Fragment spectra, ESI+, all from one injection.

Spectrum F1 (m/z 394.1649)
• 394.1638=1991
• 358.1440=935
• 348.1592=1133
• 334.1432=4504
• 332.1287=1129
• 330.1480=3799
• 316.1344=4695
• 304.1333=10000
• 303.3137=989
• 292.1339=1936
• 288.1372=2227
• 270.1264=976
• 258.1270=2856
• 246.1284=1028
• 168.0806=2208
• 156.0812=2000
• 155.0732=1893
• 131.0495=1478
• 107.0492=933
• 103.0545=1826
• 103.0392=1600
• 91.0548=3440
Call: C23H24NO5+; most likely C23H23NO5 as [M+H]+. No structure assigned. Estimated probability 0.74. Retention time: 213 s.
Peaks:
394.1638 = C23H24NO5+ (precursor)
358.1440 = C23H20NO3+ loss of 2 H2O
332.1287 = C21H18NO3+ loss of C2H6O2
330.1480 = C19H22O5+•
316.1344 = C21H18NO2+ loss of C2H6O3
304.1333 = C20H18NO2+ loss of C3H6O3
292.1339 = C19H18NO2+ loss of C4H6O3
288.1372 = C17H20O4+•
246.1284 = C18H16N+ loss of C5H8O5
168.0806 = C12H10N+
156.0812 = C11H10N+
155.0732 = C11H9N+•
131.0495 = C9H7O+
107.0492 = C7H7O+
103.0545 = C8H7+
103.0392 = C4H7O3+
91.0548 = C7H7+

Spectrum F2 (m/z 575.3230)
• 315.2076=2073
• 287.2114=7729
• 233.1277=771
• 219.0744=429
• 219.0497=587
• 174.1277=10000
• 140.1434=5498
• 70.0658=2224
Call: Fragments with one fitting formula: 174.1277 C12H16N+, 140.1434 C9H18N+, 70.0658 C4H8N+. Commonly read as 70.0658 (proline immonium), though other structures fit. No formula scored well. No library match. Retention time: 213 s.

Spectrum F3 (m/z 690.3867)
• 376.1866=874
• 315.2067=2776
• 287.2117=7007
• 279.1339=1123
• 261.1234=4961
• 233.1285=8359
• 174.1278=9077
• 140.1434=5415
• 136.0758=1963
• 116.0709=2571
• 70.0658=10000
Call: Best ion formula, uncertain: C38H52N5O7+. Estimated probability 0.67. Retention time: 214 s.
Peaks:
376.1866 = C19H26N3O5+
315.2067 = C19H27N2O2+
287.2117 = C18H27N2O+
279.1339 = C14H19N2O4+
261.1234 = C14H17N2O3+
233.1285 = C13H17N2O2+
174.1278 = C12H16N+
140.1434 = C9H18N+
136.0758 = C8H10NO+
116.0709 = C5H10NO2+
70.0658 = C4H8N+

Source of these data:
Source: Staphylococcus
MS platform: Q Exactive HF
Preparation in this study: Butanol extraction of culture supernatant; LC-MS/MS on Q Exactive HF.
Study design: Butanol-extracted peptides from bacterial culture supernatants of Staphylococcus were analysed by non-targeted LC-MS/MS. The design includes heterologous expression of an antimicrobial peptide gene cluster and knockouts of individual cluster genes, plus cultures in different media.
Medium: TSB
Dataset: Staphylococcus epidermidis antimicrobial peptides and heterologous BGC knockout
MassIVE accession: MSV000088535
